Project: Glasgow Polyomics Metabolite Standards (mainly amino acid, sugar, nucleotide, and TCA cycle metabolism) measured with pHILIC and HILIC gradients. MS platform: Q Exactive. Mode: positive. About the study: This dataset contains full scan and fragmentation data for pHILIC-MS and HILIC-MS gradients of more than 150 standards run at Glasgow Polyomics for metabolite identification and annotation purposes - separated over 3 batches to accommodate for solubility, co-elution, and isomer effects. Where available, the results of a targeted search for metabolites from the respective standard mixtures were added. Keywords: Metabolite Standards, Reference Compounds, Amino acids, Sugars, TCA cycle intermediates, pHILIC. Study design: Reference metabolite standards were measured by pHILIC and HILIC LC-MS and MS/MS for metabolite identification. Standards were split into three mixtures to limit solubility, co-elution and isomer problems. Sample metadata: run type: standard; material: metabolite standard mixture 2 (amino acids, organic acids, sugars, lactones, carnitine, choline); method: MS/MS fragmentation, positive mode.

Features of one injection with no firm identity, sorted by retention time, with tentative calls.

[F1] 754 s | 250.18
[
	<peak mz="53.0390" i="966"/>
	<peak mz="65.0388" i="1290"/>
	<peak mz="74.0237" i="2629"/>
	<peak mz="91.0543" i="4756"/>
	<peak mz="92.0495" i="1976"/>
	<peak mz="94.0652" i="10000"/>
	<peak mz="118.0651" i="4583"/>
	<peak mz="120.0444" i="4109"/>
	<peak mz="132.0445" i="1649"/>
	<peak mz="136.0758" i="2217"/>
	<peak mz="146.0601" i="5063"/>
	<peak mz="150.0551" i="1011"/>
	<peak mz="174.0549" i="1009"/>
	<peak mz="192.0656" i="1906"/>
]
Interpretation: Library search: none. Formula: undetermined. Fragments with one fitting formula: 136.0758 C8H10NO+, 118.0651 C8H8N+, 94.0652 C6H8N+, 92.0495 C6H6N+, 91.0543 C7H7+, 74.0237 C2H4NO2+, 65.0388 C5H5+, 53.0390 C4H5+. Often a marker: 136.0758 (tyrosine immonium), 91.0543 (benzyl or tropylium); isomers are possible.

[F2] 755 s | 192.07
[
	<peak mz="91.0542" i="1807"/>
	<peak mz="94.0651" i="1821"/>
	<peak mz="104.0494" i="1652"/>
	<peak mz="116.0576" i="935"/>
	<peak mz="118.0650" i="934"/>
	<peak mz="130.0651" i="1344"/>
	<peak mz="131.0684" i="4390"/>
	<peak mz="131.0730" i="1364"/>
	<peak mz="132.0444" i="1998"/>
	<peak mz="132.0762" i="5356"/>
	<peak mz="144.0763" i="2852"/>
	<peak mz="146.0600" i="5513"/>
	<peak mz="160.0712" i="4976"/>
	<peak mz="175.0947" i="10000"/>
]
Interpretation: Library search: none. Formula: undetermined. Fragments with one fitting formula: 130.0651 C9H8N+, 118.0650 C8H8N+.

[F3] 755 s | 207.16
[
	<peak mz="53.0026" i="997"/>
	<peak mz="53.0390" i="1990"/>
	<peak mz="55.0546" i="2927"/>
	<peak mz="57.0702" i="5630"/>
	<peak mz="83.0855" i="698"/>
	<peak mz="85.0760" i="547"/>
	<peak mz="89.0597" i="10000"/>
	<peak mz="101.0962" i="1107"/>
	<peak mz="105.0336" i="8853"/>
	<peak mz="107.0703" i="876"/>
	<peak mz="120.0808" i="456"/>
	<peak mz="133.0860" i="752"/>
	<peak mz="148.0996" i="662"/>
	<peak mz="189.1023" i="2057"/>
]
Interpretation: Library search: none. Formula: undetermined. Fragments with one fitting formula: 133.0860 C6H13O3+, 107.0703 C4H11O3+, 101.0962 C6H13O+, 89.0597 C4H9O2+, 85.0760 C4H9N2+, 57.0702 C4H9+. Often a marker: 89.0597 (polyethylene glycol unit); isomers are possible.

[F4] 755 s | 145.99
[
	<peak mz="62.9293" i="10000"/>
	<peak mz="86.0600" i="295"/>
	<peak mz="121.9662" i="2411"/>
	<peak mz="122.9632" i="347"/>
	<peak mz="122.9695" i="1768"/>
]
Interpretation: Likely inorganic or metal-containing ion. Estimated probability 0.80.

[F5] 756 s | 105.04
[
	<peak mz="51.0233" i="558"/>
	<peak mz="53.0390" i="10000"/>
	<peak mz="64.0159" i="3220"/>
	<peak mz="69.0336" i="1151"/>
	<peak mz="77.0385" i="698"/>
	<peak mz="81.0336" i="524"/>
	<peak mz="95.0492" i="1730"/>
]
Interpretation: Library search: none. Formula: undetermined.

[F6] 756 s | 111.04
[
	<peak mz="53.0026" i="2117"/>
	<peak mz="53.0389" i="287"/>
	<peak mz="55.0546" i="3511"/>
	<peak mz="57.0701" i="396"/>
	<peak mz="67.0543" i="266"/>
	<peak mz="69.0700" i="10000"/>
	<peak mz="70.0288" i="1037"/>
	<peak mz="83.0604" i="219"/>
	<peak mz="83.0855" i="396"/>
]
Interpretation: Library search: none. Formula: undetermined. Fragments with one fitting formula: 55.0546 C4H7+.

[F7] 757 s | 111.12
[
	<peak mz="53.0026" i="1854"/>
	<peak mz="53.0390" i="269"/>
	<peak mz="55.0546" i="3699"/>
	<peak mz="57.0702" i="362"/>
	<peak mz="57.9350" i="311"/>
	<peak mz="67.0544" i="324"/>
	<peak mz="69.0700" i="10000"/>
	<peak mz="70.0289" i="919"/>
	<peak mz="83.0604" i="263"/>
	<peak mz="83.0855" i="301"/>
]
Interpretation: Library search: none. Formula: undetermined.

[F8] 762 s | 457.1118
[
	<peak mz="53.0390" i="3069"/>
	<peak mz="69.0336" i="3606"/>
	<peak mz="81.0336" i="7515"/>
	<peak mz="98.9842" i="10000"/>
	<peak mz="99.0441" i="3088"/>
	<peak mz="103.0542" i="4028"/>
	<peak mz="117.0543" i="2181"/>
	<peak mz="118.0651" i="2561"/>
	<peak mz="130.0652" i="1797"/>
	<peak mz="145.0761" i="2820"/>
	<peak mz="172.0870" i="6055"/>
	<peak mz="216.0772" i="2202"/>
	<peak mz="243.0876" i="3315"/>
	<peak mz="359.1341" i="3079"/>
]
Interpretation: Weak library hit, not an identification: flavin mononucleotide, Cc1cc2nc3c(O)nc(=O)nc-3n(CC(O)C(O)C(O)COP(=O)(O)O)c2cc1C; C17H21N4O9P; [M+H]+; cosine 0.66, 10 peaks. Formula: undetermined. Fragments with one fitting formula: 172.0870 C10H10N3+, 145.0761 C9H9N2+, 130.0652 C9H8N+, 118.0651 C8H8N+, 117.0543 C5H9O3+, 103.0542 C8H7+, 99.0441 C5H7O2+, 81.0336 C5H5O+, 69.0336 C4H5O+, 53.0390 C4H5+. Often a marker: 130.0652 (indole methylene); isomers are possible.

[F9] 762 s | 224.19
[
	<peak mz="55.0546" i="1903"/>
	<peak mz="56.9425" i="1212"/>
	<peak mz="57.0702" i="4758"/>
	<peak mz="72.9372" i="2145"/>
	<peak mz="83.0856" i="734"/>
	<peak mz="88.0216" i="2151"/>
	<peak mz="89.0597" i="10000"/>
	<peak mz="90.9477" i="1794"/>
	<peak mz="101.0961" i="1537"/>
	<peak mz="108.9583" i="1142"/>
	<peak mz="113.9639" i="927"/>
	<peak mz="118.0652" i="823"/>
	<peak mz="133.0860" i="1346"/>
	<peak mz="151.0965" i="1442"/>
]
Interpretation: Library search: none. Formula: undetermined.

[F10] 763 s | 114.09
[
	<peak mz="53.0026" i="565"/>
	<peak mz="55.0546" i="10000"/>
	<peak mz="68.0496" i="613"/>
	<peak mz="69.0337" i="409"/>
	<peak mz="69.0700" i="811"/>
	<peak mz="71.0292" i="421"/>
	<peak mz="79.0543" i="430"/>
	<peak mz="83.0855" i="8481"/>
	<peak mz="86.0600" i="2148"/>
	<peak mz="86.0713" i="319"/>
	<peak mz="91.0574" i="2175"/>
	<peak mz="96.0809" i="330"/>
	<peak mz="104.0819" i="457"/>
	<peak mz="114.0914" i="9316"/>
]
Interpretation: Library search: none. Formula: undetermined. Fragments with one fitting formula: 86.0600 C4H8NO+, 83.0855 C6H11+, 69.0700 C5H9+, 68.0496 C4H6N+, 55.0546 C4H7+.

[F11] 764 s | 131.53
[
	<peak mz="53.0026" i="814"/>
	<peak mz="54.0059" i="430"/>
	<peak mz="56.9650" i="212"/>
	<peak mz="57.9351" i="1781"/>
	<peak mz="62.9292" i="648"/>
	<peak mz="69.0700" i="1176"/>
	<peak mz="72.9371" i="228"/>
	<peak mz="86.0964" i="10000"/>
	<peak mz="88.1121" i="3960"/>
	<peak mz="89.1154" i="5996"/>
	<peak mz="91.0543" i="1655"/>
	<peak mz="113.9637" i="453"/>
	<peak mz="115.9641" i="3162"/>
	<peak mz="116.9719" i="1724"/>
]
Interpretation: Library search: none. Formula: undetermined.

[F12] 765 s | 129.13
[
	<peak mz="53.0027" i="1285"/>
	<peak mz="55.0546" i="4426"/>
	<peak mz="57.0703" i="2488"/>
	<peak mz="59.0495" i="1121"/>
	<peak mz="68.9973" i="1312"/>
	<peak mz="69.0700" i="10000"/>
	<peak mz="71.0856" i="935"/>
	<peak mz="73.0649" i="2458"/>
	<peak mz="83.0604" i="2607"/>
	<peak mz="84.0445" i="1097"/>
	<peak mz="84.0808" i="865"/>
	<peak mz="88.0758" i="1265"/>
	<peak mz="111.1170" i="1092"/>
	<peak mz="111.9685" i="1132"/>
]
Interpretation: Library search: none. Formula: undetermined.

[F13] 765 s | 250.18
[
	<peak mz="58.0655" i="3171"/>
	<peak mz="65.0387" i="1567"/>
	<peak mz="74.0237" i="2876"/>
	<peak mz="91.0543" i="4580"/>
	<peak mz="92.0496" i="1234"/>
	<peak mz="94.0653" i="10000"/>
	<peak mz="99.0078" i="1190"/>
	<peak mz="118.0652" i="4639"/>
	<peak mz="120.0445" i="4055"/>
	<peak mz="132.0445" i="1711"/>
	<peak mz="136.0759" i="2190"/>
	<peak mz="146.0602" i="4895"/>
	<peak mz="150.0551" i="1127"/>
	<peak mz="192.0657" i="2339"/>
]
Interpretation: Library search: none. Formula: undetermined. Fragments with one fitting formula: 136.0759 C8H10NO+, 118.0652 C8H8N+, 94.0653 C6H8N+, 92.0496 C6H6N+, 91.0543 C7H7+, 74.0237 C2H4NO2+, 65.0387 C5H5+, 58.0655 C3H8N+. Often a marker: 136.0759 (tyrosine immonium), 91.0543 (benzyl or tropylium); isomers are possible.

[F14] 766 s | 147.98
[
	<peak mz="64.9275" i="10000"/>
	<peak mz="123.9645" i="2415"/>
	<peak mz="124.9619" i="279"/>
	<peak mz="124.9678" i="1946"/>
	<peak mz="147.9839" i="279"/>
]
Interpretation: Likely inorganic or metal-containing ion. Estimated probability 0.80.

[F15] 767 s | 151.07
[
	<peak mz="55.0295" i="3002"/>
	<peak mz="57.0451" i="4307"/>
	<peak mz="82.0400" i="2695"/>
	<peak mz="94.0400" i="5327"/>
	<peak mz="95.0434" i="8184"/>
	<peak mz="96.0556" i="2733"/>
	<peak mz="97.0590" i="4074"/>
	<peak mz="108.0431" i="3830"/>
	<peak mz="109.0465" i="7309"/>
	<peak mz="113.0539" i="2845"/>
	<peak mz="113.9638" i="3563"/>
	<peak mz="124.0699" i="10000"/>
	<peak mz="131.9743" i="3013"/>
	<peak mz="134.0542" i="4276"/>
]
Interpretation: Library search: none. Formula: undetermined. Fragments with one fitting formula: 82.0400 C3H4N3+, 57.0451 C2H5N2+.

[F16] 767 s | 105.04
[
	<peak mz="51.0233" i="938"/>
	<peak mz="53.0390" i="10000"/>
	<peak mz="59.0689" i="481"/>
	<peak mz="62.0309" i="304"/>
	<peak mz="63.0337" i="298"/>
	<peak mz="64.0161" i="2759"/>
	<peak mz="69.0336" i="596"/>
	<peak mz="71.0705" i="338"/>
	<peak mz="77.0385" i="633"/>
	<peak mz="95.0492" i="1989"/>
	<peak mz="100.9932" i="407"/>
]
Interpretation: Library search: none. Formula: undetermined.

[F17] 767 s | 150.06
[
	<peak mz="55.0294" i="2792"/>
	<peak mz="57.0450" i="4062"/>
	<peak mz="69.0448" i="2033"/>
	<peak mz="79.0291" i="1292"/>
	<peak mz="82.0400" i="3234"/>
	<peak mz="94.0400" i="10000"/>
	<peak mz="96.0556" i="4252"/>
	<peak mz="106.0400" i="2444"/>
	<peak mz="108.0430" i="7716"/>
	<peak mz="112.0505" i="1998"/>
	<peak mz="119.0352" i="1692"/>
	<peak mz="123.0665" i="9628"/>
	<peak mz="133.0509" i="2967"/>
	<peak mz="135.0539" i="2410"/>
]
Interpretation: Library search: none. Formula: undetermined.

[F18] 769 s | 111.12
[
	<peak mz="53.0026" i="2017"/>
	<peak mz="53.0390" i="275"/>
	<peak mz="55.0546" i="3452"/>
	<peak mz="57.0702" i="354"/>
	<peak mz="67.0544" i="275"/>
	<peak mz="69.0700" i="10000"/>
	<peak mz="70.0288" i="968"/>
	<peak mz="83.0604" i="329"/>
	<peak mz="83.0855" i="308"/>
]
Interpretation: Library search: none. Formula: undetermined.

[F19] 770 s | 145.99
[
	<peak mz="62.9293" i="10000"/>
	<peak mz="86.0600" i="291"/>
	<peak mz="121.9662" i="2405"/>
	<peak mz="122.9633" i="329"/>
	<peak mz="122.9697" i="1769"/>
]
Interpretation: Likely inorganic or metal-containing ion. Estimated probability 0.80.

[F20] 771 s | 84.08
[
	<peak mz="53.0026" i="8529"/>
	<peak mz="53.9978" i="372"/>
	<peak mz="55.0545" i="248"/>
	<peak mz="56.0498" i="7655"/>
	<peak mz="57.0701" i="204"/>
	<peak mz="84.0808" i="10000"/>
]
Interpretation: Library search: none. Formula: undetermined. Fragments with one fitting formula: 56.0498 C3H6N+.

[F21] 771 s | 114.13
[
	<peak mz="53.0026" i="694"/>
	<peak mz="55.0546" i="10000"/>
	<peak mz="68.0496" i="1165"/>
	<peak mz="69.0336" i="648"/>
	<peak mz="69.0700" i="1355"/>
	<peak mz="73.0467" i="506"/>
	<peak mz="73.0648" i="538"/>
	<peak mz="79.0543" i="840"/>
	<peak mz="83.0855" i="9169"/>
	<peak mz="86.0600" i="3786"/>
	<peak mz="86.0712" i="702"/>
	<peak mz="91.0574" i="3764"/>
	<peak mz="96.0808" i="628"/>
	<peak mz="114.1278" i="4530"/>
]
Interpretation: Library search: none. Formula: undetermined. Fragments with one fitting formula: 55.0546 C4H7+.

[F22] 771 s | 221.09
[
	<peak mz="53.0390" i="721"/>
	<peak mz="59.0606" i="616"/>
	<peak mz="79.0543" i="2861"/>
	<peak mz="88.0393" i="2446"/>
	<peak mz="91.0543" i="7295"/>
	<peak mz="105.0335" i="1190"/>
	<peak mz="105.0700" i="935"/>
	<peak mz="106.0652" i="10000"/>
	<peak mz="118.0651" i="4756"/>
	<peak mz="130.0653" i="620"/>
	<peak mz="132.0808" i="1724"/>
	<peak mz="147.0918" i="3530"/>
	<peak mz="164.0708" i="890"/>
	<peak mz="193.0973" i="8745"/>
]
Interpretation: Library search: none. Formula: undetermined. Fragments with one fitting formula: 106.0652 C7H8N+, 91.0543 C7H7+, 88.0393 C3H6NO2+, 79.0543 C6H7+, 59.0606 C2H7N2+, 53.0390 C4H5+. Often a marker: 91.0543 (benzyl or tropylium); isomers are possible.

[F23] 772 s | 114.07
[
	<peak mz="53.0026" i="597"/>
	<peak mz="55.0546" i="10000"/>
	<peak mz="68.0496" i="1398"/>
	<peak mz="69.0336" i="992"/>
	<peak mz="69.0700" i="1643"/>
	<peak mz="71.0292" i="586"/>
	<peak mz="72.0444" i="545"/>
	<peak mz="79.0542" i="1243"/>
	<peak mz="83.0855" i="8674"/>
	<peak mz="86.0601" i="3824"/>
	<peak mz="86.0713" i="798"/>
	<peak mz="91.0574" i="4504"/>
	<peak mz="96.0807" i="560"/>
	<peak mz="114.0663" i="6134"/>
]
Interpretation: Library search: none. Formula: undetermined.

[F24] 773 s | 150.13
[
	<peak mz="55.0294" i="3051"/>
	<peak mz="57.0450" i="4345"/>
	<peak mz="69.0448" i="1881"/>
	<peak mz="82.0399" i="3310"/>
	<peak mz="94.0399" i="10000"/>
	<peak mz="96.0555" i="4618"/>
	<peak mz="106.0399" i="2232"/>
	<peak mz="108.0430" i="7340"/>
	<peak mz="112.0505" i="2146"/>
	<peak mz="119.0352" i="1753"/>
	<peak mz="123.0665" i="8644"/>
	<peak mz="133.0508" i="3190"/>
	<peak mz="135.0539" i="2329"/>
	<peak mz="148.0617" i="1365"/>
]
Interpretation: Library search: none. Formula: undetermined.

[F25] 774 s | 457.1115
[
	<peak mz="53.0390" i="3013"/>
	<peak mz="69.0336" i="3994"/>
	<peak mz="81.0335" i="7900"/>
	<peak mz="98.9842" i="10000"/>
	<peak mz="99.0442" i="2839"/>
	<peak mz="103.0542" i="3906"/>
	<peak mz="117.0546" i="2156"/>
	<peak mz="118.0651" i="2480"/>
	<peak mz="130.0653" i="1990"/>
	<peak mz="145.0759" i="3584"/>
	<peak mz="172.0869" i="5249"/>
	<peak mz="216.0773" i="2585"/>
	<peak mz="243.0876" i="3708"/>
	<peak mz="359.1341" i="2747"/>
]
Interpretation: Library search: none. Formula: undetermined. Fragments with one fitting formula: 172.0869 C10H10N3+, 145.0759 C9H9N2+, 130.0653 C9H8N+, 118.0651 C8H8N+, 117.0546 C5H9O3+, 103.0542 C8H7+, 99.0442 C5H7O2+, 81.0335 C5H5O+, 69.0336 C4H5O+, 53.0390 C4H5+. Often a marker: 130.0653 (indole methylene); isomers are possible.

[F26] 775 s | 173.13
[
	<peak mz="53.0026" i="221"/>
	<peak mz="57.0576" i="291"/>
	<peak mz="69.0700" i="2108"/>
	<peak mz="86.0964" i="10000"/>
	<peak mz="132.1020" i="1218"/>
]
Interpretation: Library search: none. Formula: undetermined. Fragments with one fitting formula: 132.1020 C6H14NO2+, 86.0964 C5H12N+, 69.0700 C5H9+. Often a marker: 86.0964 (leucine or isoleucine immonium); isomers are possible.

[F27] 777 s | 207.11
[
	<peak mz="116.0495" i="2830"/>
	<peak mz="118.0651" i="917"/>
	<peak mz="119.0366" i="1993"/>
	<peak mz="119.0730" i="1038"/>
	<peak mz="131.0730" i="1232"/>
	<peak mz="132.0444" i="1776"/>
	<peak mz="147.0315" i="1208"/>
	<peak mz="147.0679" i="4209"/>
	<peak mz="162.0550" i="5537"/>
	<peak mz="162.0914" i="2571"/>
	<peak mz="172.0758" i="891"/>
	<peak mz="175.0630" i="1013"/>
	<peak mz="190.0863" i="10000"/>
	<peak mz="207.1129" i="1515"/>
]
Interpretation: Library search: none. Formula: undetermined.

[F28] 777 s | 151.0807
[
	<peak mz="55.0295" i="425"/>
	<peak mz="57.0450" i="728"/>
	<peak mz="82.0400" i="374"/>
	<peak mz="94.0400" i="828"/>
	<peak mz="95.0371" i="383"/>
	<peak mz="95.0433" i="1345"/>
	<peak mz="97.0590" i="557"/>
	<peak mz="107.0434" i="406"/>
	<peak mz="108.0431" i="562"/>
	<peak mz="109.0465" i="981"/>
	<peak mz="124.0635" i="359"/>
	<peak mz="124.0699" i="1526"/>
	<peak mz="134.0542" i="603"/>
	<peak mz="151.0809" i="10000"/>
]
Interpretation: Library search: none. Formula: undetermined.

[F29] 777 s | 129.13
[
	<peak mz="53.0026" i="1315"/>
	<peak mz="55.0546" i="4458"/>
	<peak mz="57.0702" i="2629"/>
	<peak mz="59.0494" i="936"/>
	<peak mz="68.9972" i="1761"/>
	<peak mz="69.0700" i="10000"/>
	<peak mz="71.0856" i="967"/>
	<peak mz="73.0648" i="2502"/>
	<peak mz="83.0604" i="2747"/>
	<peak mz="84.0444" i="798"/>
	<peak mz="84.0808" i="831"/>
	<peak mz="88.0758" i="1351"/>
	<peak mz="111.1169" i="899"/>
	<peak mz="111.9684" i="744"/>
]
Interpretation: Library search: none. Formula: undetermined.
